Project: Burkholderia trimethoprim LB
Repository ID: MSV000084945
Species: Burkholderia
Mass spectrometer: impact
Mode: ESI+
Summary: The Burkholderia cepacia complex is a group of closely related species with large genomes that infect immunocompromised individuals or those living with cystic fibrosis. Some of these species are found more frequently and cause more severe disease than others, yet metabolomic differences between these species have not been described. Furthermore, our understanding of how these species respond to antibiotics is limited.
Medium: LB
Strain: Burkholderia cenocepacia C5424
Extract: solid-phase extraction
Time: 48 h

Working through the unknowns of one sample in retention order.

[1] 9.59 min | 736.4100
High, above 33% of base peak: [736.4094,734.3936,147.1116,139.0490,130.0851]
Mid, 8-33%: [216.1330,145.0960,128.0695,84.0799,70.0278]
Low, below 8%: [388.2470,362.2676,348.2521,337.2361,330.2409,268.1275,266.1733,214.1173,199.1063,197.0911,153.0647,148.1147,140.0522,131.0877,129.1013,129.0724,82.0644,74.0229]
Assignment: Small ions: 147.1116 C6H15N2O2+, 145.0960 C6H13N2O2+, 139.0490 C6H7N2O2+, 84.0799 C5H10N+, 70.0278 C3H4NO+. Often a marker: 84.0799 (lysine or pipecolate immonium); isomers are possible.

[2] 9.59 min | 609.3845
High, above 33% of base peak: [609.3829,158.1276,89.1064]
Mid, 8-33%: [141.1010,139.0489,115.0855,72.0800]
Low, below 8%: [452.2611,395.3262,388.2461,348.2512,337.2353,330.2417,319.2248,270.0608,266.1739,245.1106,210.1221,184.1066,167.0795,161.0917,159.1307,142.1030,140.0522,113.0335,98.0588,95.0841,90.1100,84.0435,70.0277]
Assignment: Small ions: 158.1276 C7H16N3O+, 139.0489 C6H7N2O2+, 115.0855 C5H11N2O+, 89.1064 C4H13N2+, 72.0800 C4H10N+, 70.0277 C3H4NO+.

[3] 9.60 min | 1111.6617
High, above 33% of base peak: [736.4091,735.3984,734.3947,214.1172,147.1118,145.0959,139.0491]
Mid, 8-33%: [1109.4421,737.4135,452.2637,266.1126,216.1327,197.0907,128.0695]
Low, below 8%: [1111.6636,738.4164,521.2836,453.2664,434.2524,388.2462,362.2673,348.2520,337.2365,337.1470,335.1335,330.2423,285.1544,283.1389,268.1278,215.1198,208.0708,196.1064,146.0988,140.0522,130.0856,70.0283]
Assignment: Small ions: 147.1118 C6H15N2O2+, 145.0959 C6H13N2O2+, 139.0491 C6H7N2O2+.

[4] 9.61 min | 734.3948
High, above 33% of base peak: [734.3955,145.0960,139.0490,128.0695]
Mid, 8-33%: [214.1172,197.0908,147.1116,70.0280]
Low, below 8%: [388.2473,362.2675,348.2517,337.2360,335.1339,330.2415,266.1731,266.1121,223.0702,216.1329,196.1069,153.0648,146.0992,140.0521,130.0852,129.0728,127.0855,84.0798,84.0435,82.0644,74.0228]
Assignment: Small ions: 147.1116 C6H15N2O2+, 145.0960 C6H13N2O2+, 139.0490 C6H7N2O2+, 82.0644 C5H8N+, 74.0228 C2H4NO2+, 70.0280 C3H4NO+.

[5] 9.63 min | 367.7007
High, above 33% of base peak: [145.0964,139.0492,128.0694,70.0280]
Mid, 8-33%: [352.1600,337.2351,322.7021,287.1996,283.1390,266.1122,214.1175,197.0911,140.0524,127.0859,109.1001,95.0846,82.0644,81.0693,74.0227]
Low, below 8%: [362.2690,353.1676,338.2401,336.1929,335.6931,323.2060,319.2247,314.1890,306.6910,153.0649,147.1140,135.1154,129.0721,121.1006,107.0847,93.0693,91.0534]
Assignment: Small ions: 145.0964 C6H13N2O2+, 139.0492 C6H7N2O2+, 135.1154 C10H15+, 121.1006 C9H13+, 109.1001 C8H13+, 107.0847 C8H11+, 95.0846 C7H11+, 93.0693 C7H9+, 91.0534 C7H7+, 82.0644 C5H8N+, 81.0693 C6H9+, 74.0227 C2H4NO2+, 70.0280 C3H4NO+.

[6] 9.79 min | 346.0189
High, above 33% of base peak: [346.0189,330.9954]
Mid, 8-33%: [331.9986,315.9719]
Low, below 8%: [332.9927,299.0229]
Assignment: Formula candidates: C16H12NO4S2+ (66% of fragment height).

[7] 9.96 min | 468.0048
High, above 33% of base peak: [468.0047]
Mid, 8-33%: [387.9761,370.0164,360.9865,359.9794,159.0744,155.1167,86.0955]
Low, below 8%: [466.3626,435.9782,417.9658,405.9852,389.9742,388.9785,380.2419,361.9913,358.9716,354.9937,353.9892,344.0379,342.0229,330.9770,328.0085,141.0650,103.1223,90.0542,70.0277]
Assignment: Precursor loses CH4O to 435.9782. Small ions: 141.0650 C6H9N2O2+, 103.1223 C5H15N2+, 90.0542 C3H8NO2+, 86.0955 C5H12N+, 70.0277 C3H4NO+. Often a marker: 86.0955 (leucine or isoleucine immonium); isomers are possible.

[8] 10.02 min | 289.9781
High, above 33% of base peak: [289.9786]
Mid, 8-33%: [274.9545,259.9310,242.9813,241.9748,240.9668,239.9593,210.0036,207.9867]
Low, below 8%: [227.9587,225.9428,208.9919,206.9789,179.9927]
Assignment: Reads as inorganic or metal-containing ion. (p = 0.80)

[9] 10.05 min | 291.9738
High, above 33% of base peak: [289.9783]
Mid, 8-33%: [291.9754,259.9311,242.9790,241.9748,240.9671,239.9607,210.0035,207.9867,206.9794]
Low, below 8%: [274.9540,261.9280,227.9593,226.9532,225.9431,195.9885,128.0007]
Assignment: Reads as inorganic or metal-containing ion. (p = 0.80)

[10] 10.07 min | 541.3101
High, above 33% of base peak: [452.2623 [C24H38NO7+],159.0753 [C6H11N2O3+],70.0280 [C3H4NO+]]
Mid, 8-33%: [541.3099 [C27H45N2O9+ precursor],453.2665,141.0648 [C6H9N2O2+],90.0542 [C3H8NO2+]]
Low, below 8%: [454.2712,434.2540,406.2590,388.2469,380.2803,362.2674,348.2514 [C21H34NO3+],337.2356 [C20H33O4+],330.2423 [C21H32NO2+],319.2301,287.1994,284.0768,160.0778,142.0673,131.0842,121.1007,111.0808,109.1005 [C8H13+],95.0849 [C7H11+],88.0383,84.0434 [C4H6NO+],81.0693 [C6H9+]]
Assignment: Best ion formula, uncertain: C27H45N2O9+. (p = 0.68)

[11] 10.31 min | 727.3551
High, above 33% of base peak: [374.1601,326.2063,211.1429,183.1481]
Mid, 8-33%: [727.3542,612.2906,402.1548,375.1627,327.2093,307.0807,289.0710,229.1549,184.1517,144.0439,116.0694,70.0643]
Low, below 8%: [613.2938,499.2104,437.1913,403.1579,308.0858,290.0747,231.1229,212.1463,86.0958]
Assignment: Small ions: 116.0694 C5H10NO2+, 70.0643 C4H8N+. Often a marker: 70.0643 (proline immonium); isomers are possible.

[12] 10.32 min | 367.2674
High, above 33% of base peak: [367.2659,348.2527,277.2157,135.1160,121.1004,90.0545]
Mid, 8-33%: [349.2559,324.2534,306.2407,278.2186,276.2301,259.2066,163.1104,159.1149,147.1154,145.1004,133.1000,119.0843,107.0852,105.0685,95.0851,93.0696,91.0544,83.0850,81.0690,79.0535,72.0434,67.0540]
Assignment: Best ion formula, uncertain: C21H36NO4+. The selected precursor is its M+1 isotope peak. (p = 0.63)

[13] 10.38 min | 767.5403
High, above 33% of base peak: [384.2733 [C21H38NO5+],366.2631 [C21H36NO4+]]
Mid, 8-33%: [385.2772,367.2668,348.2530 [C21H34NO3+],277.2151 [C18H29O2+],90.0543 [C3H8NO2+]]
Low, below 8%: [386.2795,349.2553,324.2513,306.2417 [C19H32NO2+],278.2195,229.1527,135.1170 [C10H15+],121.1003]
Assignment: Best ion formula, uncertain: C42H75N2O10+. (p = 0.71)

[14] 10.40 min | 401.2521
High, above 33% of base peak: [337.2359 [C20H33O4+]]
Mid, 8-33%: [338.2397,305.2114,287.1986 [C19H27O2+],95.0845 [C7H11+],81.0691 [C6H9+]]
Low, below 8%: [319.2257 [C20H31O3+],291.2305,288.2018,277.2147,263.1988,261.2196,259.2052,161.1309,149.0944,147.1153,147.0791 [C10H11O+],145.1003,137.0949,135.1163,133.0996,131.0846 [C10H11+],125.0951,121.1001 [C9H13+],119.0843,111.0811,109.1007 [C8H13+],107.0843 [C8H11+],105.0692,97.0645,93.0693 [C7H9+],91.0532,79.0542]
Assignment: Ion C21H37O7+, likely [M+H]+ of C21H36O7; structure open. (p = 0.78)

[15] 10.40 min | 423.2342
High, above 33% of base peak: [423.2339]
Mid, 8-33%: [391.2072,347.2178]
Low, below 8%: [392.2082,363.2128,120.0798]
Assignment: Precursor loses CH4O to 391.2072, C2H4O2 to 363.2128. Small ions: 120.0798 C8H10N+. Often a marker: 120.0798 (phenylalanine immonium); isomers are possible.

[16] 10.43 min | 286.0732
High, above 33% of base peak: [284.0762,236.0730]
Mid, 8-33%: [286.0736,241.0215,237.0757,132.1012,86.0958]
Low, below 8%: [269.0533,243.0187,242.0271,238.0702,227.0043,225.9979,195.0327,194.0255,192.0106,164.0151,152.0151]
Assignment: Ion C13H18NO2S2+, likely [M+H]+ of C13H17NO2S2; structure open. The selected precursor is its M+2 isotope peak. (p = 0.71)
